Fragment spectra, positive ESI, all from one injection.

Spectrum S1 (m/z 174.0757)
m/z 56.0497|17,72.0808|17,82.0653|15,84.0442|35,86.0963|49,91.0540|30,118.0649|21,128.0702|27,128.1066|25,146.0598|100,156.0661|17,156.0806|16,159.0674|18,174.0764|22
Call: The ion is C7H12NO4+. RT 0.2 min.

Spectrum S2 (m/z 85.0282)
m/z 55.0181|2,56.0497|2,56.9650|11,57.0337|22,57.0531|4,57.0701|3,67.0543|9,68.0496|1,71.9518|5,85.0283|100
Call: The ion is C4H5O2+. Possibly formed in the source. RT 0.2 min.

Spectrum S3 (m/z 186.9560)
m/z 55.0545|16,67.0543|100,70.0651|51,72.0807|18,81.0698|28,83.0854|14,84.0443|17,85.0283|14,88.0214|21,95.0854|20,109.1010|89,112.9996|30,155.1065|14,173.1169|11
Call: Unassigned. RT 0.2 min.

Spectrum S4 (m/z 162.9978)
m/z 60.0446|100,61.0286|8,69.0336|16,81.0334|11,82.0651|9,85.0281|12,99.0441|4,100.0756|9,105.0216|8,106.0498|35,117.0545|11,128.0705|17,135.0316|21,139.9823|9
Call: Reads as inorganic or metal-containing ion. This scan alone may not settle the call. RT 0.2 min.

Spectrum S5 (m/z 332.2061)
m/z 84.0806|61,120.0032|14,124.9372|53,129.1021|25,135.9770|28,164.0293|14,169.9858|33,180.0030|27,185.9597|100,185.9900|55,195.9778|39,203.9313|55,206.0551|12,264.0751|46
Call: Low-mass fragments fit 129.1021 C6H13N2O+, 84.0806 C5H10N+. Commonly read as 84.0806 (lysine or pipecolate immonium), though other structures fit. RT 0.2 min.

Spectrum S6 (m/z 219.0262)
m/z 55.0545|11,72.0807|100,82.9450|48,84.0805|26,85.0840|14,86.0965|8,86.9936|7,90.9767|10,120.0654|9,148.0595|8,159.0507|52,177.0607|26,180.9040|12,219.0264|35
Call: No annotation. RT 0.2 min.

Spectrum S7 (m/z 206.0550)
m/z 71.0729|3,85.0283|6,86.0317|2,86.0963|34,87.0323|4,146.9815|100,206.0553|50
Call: Likely Phosphocholine, C[N+](C)(C)CCOP(=O)([O-])O (C5H14NO4P, [M+Na]+). RT 0.3 min.
Possible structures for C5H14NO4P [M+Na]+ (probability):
Phosphocholine, C[N+](C)(C)CCOP(=O)([O-])O (90%)
something else (10%)
Assigned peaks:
86.0963 = C5H12N+
146.9815 = C2H5NaO4P+ (C3H9N lost)
206.0553 = C5H14NNaO4P+ precursor

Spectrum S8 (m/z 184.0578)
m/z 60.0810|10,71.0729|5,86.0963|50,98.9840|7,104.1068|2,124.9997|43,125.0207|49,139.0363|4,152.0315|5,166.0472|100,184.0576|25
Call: Ion formula probably C6H11NNaO4+. RT 0.3 min.
Possible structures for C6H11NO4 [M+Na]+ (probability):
Glutamic acid gamma methyl ester, COC(=O)CCC(N)C(=O)O (34%)
something else (66%)
Assigned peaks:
60.0810 = C3H10N+
125.0207 = C4H6NaO3+ (C2H5NO lost)
152.0315 = C5H7NNaO3+ (CH4O lost)
166.0472 = C6H9NNaO3+ (H2O lost)
184.0576 = C6H11NNaO4+ precursor

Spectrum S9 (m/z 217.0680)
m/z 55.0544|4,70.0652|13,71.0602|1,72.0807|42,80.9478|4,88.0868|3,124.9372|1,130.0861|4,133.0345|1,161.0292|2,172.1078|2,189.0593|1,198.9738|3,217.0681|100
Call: Low-mass fragments fit 70.0652 C4H8N+, 55.0544 C4H7+. Commonly read as 70.0652 (proline immonium), though other structures fit. RT 0.3 min.

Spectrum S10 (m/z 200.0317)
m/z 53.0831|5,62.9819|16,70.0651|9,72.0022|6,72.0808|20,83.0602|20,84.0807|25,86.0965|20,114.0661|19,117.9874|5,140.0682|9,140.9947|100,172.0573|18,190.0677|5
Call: Low-mass fragments fit 83.0602 C4H7N2+. RT 0.3 min.

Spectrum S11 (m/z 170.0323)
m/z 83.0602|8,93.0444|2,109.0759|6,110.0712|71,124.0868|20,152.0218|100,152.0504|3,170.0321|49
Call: Likely Creatine, CN(CC(=O)O)C(=N)N (C4H9N3O2, [M+K]+). This ion alone may not settle the call. RT 0.3 min.
Assigned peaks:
83.0602 = C4H7N2+ (H2KNO2 lost)
152.0218 = C4H7KN3O+ (H2O lost)
170.0321 = C4H9KN3O2+ precursor

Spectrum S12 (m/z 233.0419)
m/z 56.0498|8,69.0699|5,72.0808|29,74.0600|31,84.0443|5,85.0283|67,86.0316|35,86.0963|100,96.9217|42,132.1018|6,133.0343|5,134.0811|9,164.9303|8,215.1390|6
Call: Low-mass fragments fit 85.0283 C4H5O2+, 84.0443 C4H6NO+, 74.0600 C3H8NO+, 72.0808 C4H10N+, 56.0498 C3H6N+. RT 0.3 min.

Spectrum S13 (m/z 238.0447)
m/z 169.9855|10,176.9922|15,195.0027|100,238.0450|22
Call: [M+Na]+ of C5H14NO6P; best candidate, uncertain: glycerol-3-phosphoethanolamine, NCCOP(=O)(O)OCC(O)CO. RT 0.3 min.
Possible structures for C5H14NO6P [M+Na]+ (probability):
glycerol-3-phosphoethanolamine, NCCOP(=O)(O)OCC(O)CO (61%)
something else (39%)
Assigned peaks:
176.9922 = C3H7NaO5P+ (C2H7NO lost)
195.0027 = C3H9NaO6P+ (C2H5N lost)
238.0450 = C5H14NNaO6P+ precursor

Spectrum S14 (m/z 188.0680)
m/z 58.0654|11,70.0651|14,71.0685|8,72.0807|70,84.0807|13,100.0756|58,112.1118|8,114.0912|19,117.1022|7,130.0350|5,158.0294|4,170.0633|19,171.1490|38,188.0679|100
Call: The ion is C9H11NNaO2+. This ion alone may not settle the call. RT 0.3 min.

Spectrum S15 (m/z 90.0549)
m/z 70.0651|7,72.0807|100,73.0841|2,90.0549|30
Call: The ion is C3H8NO2+. Some main peaks are unassigned, so the spectrum may be mixed. RT 0.3 min.

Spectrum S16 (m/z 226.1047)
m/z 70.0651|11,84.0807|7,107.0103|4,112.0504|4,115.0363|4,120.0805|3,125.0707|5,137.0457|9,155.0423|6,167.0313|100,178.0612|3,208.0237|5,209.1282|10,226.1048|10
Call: [M+Na]+ of C9H17NO4; best candidate, uncertain: Acetylcarnitine, CC(=O)OC(CC(=O)O)C[N+](C)(C)C. RT 0.3 min.
Possible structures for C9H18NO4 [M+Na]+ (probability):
Acetylcarnitine, CC(=O)OC(CC(=O)O)C[N+](C)(C)C (61%)
something else (39%)
Assigned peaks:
70.0651 = C4H8N+
84.0807 = C5H10N+
115.0363 = C3H8NaO3+
167.0313 = C6H8NaO4+ (C3H9N lost)
226.1048 = C9H17NNaO4+ precursor

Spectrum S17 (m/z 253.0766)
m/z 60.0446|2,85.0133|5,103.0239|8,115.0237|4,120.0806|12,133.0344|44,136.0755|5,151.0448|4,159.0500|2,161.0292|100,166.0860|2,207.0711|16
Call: Losses from the precursor: CH2O2 to 207.0711. Low-mass fragments fit 120.0806 C8H10N+. RT 0.3 min.

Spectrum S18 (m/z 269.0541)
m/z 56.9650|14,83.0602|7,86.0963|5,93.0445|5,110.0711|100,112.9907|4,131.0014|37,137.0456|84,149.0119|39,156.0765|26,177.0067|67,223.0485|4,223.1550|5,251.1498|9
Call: Reads as metal adduct ion. This scan alone may not settle the call. RT 0.3 min.

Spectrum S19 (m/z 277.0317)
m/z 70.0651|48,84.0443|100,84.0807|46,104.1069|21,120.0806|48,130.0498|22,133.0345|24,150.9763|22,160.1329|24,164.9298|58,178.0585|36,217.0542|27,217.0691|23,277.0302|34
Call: Low-mass fragments fit 130.0498 C5H8NO3+, 84.0443 C4H6NO+, 70.0651 C4H8N+. Commonly read as 84.0443 (glutamate or glutamine fragment), 70.0651 (proline immonium), though other structures fit. RT 0.3 min.

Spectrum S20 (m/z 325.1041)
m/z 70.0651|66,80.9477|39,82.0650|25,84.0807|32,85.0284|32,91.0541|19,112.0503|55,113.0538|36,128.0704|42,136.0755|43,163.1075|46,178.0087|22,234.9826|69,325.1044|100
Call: Low-mass fragments fit 136.0755 C8H10NO+, 128.0704 C6H10NO2+, 112.0503 C4H6N3O+, 91.0541 C7H7+, 85.0284 C4H5O2+, 84.0807 C5H10N+, 82.0650 C5H8N+, 70.0651 C4H8N+. Commonly read as 136.0755 (tyrosine immonium), 91.0541 (benzyl or tropylium), 84.0807 (lysine or pipecolate immonium), though other structures fit. RT 0.3 min.

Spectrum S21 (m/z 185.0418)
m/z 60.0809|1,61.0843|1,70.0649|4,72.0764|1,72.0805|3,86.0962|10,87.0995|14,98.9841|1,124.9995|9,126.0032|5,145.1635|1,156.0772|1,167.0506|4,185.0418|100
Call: Not annotated. RT 0.3 min.

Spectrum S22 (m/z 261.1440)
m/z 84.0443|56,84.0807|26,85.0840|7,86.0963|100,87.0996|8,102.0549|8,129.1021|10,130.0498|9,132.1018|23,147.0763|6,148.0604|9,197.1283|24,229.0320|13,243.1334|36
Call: C11H21N2O5+; most likely C11H20N2O5 as [M+H]+. No structure assigned. This scan alone may not settle the call. RT 0.4 min.
Possible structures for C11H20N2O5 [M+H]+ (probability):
Glu-Leu, CC(C)CC(NC(=O)C(N)CCC(=O)O)C(=O)O (17%)
glutamylisoleucine, CCC(C)C(NC(=O)C(N)CCC(=O)O)C(=O)O (9%)
something else (74%)
Assigned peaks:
84.0443 = C4H6NO+
84.0807 = C5H10N+
86.0963 = C5H12N+
102.0549 = C4H8NO2+
129.1021 = C6H13N2O+
130.0498 = C5H8NO3+
132.1018 = C6H14NO2+
147.0763 = C5H11N2O3+
148.0604 = C5H10NO4+
197.1283 = C10H17N2O2+ (CH2O2 + H2O lost)
243.1334 = C11H19N2O4+ (H2O lost)

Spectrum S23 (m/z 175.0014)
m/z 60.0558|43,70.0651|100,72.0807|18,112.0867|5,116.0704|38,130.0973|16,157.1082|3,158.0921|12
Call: Unassigned. RT 0.4 min.

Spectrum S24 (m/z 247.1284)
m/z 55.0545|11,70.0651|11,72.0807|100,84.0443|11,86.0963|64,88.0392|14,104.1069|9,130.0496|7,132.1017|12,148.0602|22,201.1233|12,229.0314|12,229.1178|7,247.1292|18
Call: [M+H]+ of C10H18N2O5; probably Val-Glu, CC(C)C(N)C(=O)NC(CCC(=O)O)C(=O)O or a near isomer. Likely class: Carboxylic acids and derivatives. RT 0.4 min.
Possible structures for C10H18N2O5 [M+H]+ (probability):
Val-Glu, CC(C)C(N)C(=O)NC(CCC(=O)O)C(=O)O (70%)
something else (30%)
Assigned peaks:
55.0545 = C4H7+
70.0651 = C4H8N+
72.0807 = C4H10N+
84.0443 = C4H6NO+
86.0963 = C5H12N+
88.0392 = C3H6NO2+
104.1069 = C5H14NO+
130.0496 = C5H8NO3+
132.1017 = C6H14NO2+
148.0602 = C5H10NO4+ (C5H9NO lost)
201.1233 = C9H17N2O3+ (CH2O2 lost)
229.1178 = C10H17N2O4+ (H2O lost)
247.1292 = C10H19N2O5+ precursor

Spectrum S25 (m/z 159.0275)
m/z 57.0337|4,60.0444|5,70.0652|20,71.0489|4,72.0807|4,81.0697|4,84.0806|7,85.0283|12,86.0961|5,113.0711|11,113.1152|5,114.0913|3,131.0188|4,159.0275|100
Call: Losses from the precursor: C2H2O3 to 85.0283. Low-mass fragments fit 85.0283 C4H5O2+, 71.0489 C4H7O+, 57.0337 C3H5O+. RT 0.4 min.

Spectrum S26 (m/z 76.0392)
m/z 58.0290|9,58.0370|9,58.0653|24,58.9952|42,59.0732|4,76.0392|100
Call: C2H6NO2+; most likely C2H5NO2 as [M+H]+. No structure assigned. RT 0.4 min.

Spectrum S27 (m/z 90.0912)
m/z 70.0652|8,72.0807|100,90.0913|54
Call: [M+H]+ of C4H11NO; a weak lead is Dimethylethanolamine, CN(C)CCO or something close to it. Likely class: Organonitrogen compounds. RT 0.4 min.
Possible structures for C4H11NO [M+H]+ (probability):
Dimethylethanolamine, CN(C)CCO (45%)
something else (55%)
Assigned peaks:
72.0807 = C4H10N+ (H2O lost)
90.0913 = C4H12NO+ precursor

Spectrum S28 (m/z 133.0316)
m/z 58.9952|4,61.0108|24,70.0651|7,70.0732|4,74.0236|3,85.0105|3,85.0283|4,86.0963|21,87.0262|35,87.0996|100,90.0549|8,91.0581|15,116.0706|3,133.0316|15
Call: Losses from the precursor: CH2O2 to 87.0262. RT 0.4 min.

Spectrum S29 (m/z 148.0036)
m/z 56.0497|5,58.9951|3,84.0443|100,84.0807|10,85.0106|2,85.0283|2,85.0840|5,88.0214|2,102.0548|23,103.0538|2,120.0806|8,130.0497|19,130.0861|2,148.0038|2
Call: The ion is C2H7NNaO3S+. This ion alone may not settle the call. Some main peaks are unassigned, so the spectrum may be mixed. RT 0.4 min.

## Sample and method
Source: Mus musculus
MS platform: Q Exactive
Run details: time: 89 days; method: C8 reverse phase, positive ESI, Q Exactive Plus, ddMS2; stomach position: right; health: uninfected; material: stomach tissue
Dataset: Mice GIMap Stomach Positive
MassIVE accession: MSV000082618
